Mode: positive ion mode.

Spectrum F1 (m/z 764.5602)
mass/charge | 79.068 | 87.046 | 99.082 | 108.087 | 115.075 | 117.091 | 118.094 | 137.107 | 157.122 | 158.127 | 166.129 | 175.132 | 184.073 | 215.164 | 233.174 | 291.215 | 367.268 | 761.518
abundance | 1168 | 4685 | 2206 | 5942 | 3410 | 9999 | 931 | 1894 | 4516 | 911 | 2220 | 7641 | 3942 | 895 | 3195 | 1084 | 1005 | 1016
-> Likely the lipid PC O-36:6 (C44H78NO7P, [M+H]+). A better scan would help confirm this. tR 9.7 min.
Annotated peaks: m/z 87.046 C4H7O2+ | m/z 115.075 C6H11O2+ | m/z 117.091 C6H13O2+ | m/z 157.122 C9H17O2+ | m/z 175.132 C9H19O3+ | m/z 184.073 C5H15NO4P+ | m/z 215.164 C12H23O3+ | m/z 233.174 C12H25O4+

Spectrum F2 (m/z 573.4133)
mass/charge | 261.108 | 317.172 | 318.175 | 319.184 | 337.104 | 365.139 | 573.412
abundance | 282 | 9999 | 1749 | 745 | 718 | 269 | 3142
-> Likely formula C33H58O6 ([M+Na]+, ion C33H58NaO6+). tR 9.7 min.
Annotated peaks: m/z 317.172 C17H26NaO4+ | m/z 319.184 C17H28NaO4+ | m/z 573.412 C33H58NaO6+ precursor

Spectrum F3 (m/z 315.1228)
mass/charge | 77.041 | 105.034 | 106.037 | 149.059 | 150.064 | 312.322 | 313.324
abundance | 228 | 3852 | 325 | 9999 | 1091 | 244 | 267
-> [M+H]+ of C18H18O5; probably Diethylene glycol dibenzoate, O=C(OCCOCCOC(=O)c1ccccc1)c1ccccc1 or a near isomer. tR 9.7 min.
Annotated peaks: m/z 105.034 C7H5O+ | m/z 149.059 C9H9O2+
Chance of each structure for C18H18O5 [M+H]+: Diethylene glycol dibenzoate, O=C(OCCOCCOC(=O)c1ccccc1)c1ccccc1 (42%) | not listed (58%)

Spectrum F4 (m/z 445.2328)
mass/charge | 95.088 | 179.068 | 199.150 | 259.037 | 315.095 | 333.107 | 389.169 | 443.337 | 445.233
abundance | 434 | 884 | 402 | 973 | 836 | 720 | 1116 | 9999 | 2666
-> Ion formula probably C20H39NaO7P+. Much of the strong signal is not assigned to this ion. tR 9.8 min.

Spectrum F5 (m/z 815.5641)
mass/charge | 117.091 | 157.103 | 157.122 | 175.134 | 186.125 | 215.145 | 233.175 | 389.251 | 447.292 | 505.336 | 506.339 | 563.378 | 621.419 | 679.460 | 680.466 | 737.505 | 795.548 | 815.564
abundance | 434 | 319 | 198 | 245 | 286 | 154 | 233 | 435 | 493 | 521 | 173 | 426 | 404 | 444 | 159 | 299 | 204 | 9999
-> Ion formula probably C46H81NaO8P+. This ion alone may not settle the call. tR 9.8 min.
Annotated peaks: m/z 117.091 C6H13O2+ | m/z 157.103 C12H13+ | m/z 157.122 C9H17O2+ | m/z 175.134 C9H19O3+ | m/z 215.145 C15H19O+ | m/z 233.175 C12H25O4+ | m/z 505.336 C28H51NaO4P+ | m/z 563.378 C31H57NaO5P+ | m/z 737.505 C40H75NaO8P+ (loss of C6H6) | m/z 815.564 C46H81NaO8P+ precursor

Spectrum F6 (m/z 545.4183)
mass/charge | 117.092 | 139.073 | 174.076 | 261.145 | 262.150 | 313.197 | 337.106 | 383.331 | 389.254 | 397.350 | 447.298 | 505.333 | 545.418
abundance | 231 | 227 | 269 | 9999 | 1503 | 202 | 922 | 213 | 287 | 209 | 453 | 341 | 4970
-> Likely formula C32H58O5 ([M+Na]+, ion C32H58NaO5+). tR 9.9 min.
Chance of each structure for C32H58O5 [M+Na]+: CCCCCCCCCCCCCCCCCC(=O)OC1CCC(C)C23OC(C)C(CC(O)C12C)C3O (in silico) (4%) | CCCCCCCCCCCCCCCCCC(=O)OC1CCC(O)C2CC(=O)OC(C)CCCCC12 (in silico) (3%) | CCCCCCCCCCCCCCCCCOC1OC2OC3(C)CCC4C(C)CCC(C1C)C24OO3 (in silico) (3%) | not listed (90%)

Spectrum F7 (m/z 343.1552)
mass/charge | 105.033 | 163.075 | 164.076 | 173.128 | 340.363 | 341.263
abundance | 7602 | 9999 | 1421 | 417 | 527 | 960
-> [M+H]+ of C20H22O5; best candidate, uncertain: Di(propylene glycol) dibenzoate, CC(COCC(C)OC(=O)c1ccccc1)OC(=O)c1ccccc1. Class: Benzene and substituted derivatives. tR 9.9 min.
Annotated peaks: m/z 105.033 C7H5O+ | m/z 163.075 C10H11O2+
Chance of each structure for C20H22O5 [M+H]+: Di(propylene glycol) dibenzoate, CC(COCC(C)OC(=O)c1ccccc1)OC(=O)c1ccccc1 (61%) | 2-(2-benzoyloxypropoxy)propyl benzoate, CC(COC(=O)c1ccccc1)OCC(C)OC(=O)c1ccccc1 (11%) | 3-(3-benzoyloxypropoxy)propyl benzoate, O=C(OCCCOCCCOC(=O)c1ccccc1)c1ccccc1 (10%) | 2-(1-benzoyloxypropan-2-yloxy)propyl benzoate, CC(COC(=O)c1ccccc1)OC(C)COC(=O)c1ccccc1 (9%) | not listed (9%)

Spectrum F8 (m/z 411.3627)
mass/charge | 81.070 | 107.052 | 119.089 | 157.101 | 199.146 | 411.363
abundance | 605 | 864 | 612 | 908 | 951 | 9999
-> The ion is C29H47O+. Class: Steroids and steroid derivatives. A better scan would help confirm this. tR 10.0 min.
Annotated peaks: m/z 81.070 C6H9+ | m/z 157.101 C12H13+ | m/z 199.146 C15H19+ | m/z 411.363 C29H47O+ precursor
Chance of each structure for C29H46O [M+H]+: Stigmasta-3,5-dien-7-one, CCC(CCC(C)C1CCC2C3C(=O)C=C4C=CCCC4(C)C3CCC12C)C(C)C (18%) | CCC(CCC(C)C1CCC2C3=CC=C4CC(O)C=CC4(C)C3CCC21C)C(C)C (17%) | CCC(C=CC(C)C1CCC2C3CC(=O)C4CC=CCC4(C)C3CCC12C)C(C)C (11%) | not listed (54%)

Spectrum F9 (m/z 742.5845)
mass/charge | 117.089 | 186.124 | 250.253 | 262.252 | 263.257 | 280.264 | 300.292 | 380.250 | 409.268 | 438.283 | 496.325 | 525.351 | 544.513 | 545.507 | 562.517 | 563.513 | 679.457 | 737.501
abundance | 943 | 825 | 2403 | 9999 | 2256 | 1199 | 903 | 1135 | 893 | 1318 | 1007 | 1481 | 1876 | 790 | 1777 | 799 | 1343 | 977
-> Likely formula C42H79NO9 ([M+H]+, ion C42H80NO9+). Class: Sphingolipids. tR 10.0 min.
Annotated peaks: m/z 117.089 C6H13O2+ | m/z 250.253 C17H32N+ | m/z 262.252 C18H32N+ | m/z 280.264 C18H34NO+ | m/z 300.292 C18H38NO2+ | m/z 544.513 C36H66NO2+ | m/z 545.507 C40H65+ | m/z 562.517 C36H68NO3+ | m/z 563.513 C40H67O+

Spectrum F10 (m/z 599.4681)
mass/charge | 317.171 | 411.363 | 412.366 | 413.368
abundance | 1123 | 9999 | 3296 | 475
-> Likely formula C38H62O5 ([M+H]+, ion C38H63O5+). tR 10.2 min.
Annotated peaks: m/z 317.171 C19H25O4+ | m/z 411.363 C29H47O+
Chance of each structure for C38H62O5 [M+H]+: CCC(CCC(C)C1CCC2C3C(=O)C=C4CC(OC(=O)CCCCCCCC(=O)O)CCC4(C)C3CCC12C)C(C)C (in silico) (15%) | not listed (85%)

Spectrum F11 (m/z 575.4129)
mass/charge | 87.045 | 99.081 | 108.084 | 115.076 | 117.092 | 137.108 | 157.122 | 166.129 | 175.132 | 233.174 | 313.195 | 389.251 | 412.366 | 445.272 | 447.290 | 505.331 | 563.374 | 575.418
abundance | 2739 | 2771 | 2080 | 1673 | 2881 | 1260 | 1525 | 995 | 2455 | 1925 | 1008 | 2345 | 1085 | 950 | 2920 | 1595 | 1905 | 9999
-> Ranked ion formulas (unconfirmed): C38H55O4+, score 0.22. Fragments with one fitting formula: 137.108 C8H13N2+, 87.045 C4H7O2+. tR 10.3 min.

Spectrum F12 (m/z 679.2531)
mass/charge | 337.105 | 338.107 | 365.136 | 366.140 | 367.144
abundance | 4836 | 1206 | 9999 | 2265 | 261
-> Ranked ion formulas (unconfirmed): C40H39O10+, score 0.37. tR 10.3 min.

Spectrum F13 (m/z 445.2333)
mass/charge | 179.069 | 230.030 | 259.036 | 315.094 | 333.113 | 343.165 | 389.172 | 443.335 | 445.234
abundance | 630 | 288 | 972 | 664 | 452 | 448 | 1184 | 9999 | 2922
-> Ion formula probably C20H39NaO7P+. Much of the strong signal is not assigned to this ion. tR 10.3 min.

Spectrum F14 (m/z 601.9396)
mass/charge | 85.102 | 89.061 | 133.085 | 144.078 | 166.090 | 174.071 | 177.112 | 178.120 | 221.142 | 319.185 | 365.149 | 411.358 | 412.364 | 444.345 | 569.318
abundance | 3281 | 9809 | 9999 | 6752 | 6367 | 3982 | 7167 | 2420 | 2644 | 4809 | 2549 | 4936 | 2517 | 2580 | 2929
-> Fragments with one fitting formula: 89.061 C4H9O2+, 85.102 C6H13+. Commonly read as 89.061 (polyethylene glycol unit), though other structures fit. tR 10.3 min.

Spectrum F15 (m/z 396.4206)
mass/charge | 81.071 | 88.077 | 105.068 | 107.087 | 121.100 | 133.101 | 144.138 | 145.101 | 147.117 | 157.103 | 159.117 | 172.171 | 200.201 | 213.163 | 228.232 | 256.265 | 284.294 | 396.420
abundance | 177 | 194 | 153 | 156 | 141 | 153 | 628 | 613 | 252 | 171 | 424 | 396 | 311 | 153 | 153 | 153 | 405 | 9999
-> Ion formula probably C26H54NO+. tR 10.3 min.
Annotated peaks: m/z 81.071 C6H9+ | m/z 88.077 C4H10NO+ | m/z 107.087 C8H11+ | m/z 121.100 C9H13+ | m/z 144.138 C8H18NO+ | m/z 172.171 C10H22NO+ | m/z 200.201 C12H26NO+ | m/z 228.232 C14H30NO+ | m/z 256.265 C16H34NO+ | m/z 284.294 C18H38NO+ | m/z 396.420 C26H54NO+ precursor
Chance of each structure for C26H53NO [M+H]+: 16-methyl-N-octylheptadecanamide, CCCCCCCCNC(=O)CCCCCCCCCCCCCCC(C)C (8%) | N-octadecyloctanamide, CCCCCCCCCCCCCCCCCCNC(=O)CCCCCCC (4%) | not listed (88%)

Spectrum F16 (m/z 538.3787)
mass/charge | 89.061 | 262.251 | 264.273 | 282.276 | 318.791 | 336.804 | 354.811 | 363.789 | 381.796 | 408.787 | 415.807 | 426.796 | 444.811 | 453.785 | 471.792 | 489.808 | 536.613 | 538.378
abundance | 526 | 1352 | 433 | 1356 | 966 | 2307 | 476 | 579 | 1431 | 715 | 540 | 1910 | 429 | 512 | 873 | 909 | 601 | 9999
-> Fragments with one fitting formula: 89.061 C4H9O2+. Commonly read as 89.061 (polyethylene glycol unit), though other structures fit. tR 10.4 min.

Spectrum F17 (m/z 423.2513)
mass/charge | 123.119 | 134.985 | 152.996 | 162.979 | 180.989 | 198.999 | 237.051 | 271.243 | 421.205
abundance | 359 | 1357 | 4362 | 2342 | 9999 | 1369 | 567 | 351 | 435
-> Likely formula C20H39O7P ([M+H]+, ion C20H40O7P+). A better scan would help confirm this. tR 10.5 min.
Annotated peaks: m/z 134.985 C3H4O4P+ | m/z 152.996 C3H6O5P+ | m/z 162.979 C4H4O5P+ | m/z 180.989 C4H6O6P+ | m/z 198.999 C4H8O7P+ | m/z 237.051 C8H14O6P+
Chance of each structure for C20H39O7P [M+H]+: dibutyl 2-dibutoxyphosphorylbutanedioate, CCCCOC(=O)CC(C(=O)OCCCC)P(=O)(OCCCC)OCCCC (30%) | (1,4-dioctoxy-1,4-dioxobutan-2-yl)phosphonic acid, CCCCCCCCOC(=O)CC(C(=O)OCCCCCCCC)P(=O)(O)O (11%) | not listed (59%)

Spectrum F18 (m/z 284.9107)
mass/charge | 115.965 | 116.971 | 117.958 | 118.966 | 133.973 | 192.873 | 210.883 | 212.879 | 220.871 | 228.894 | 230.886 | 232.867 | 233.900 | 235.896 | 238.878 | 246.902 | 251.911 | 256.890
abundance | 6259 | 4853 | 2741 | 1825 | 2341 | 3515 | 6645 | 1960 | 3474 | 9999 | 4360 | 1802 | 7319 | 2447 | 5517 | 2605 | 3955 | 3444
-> Reads as inorganic or metal-containing ion. tR 10.8 min.

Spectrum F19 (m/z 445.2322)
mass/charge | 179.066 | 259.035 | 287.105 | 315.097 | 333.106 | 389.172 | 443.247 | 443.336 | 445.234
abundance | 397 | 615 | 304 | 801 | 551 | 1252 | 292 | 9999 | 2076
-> Ion formula probably C20H39NaO7P+. Much of the strong signal is not assigned to this ion. tR 10.8 min.

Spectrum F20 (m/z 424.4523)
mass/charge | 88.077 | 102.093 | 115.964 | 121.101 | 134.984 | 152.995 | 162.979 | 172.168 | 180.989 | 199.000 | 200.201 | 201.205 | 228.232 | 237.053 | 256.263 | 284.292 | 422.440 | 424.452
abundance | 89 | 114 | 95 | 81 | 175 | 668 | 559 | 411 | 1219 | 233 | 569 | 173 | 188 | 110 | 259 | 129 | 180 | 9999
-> The ion is C28H58NO+. A better scan would help confirm this. tR 10.9 min.

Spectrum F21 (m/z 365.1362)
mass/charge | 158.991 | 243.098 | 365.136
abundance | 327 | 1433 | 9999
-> The ion is C20H22NaO5+. A better scan would help confirm this. tR 11.0 min.

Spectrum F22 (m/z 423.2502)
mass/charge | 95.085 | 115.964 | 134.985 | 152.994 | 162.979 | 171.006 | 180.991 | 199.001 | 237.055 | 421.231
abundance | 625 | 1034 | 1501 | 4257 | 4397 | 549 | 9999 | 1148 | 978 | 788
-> [M+H]+ of C20H39O7P; best candidate, uncertain: dibutyl 2-dibutoxyphosphorylbutanedioate, CCCCOC(=O)CC(C(=O)OCCCC)P(=O)(OCCCC)OCCCC. A better scan would help confirm this. tR 11.1 min.
Annotated peaks: m/z 95.085 C7H11+ | m/z 134.985 C3H4O4P+ | m/z 152.994 C3H6O5P+ | m/z 162.979 C4H4O5P+ | m/z 180.991 C4H6O6P+
Chance of each structure for C20H39O7P [M+H]+: dibutyl 2-dibutoxyphosphorylbutanedioate, CCCCOC(=O)CC(C(=O)OCCCC)P(=O)(OCCCC)OCCCC (54%) | not listed (46%)

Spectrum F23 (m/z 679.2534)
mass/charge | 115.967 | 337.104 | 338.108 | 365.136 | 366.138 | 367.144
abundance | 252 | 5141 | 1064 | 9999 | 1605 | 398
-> Ranked ion formulas (unconfirmed): C40H39O10+, score 0.29. tR 11.1 min.

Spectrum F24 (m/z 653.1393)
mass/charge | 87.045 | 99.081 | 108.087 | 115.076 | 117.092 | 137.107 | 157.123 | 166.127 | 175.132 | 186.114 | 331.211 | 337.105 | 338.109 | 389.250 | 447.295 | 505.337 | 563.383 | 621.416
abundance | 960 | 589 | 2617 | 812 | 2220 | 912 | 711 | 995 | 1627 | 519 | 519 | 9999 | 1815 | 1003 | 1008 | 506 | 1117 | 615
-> Fragments with one fitting formula: 87.045 C4H7O2+. tR 11.3 min.

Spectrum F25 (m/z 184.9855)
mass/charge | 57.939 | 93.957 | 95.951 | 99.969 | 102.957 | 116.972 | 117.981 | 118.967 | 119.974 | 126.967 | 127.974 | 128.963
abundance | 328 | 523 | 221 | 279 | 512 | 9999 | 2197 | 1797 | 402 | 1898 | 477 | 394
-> Reads as inorganic or metal-containing ion. tR 11.3 min.

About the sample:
Organism: Homo sapiens
Mass spectrometer: maXis
Preparation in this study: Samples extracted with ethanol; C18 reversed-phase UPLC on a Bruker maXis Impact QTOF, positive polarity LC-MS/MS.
Sample metadata: clinical group: healthy late preterm infant; material: oral cavity swab; method: C18 RP-UPLC maXis Impact positive mode
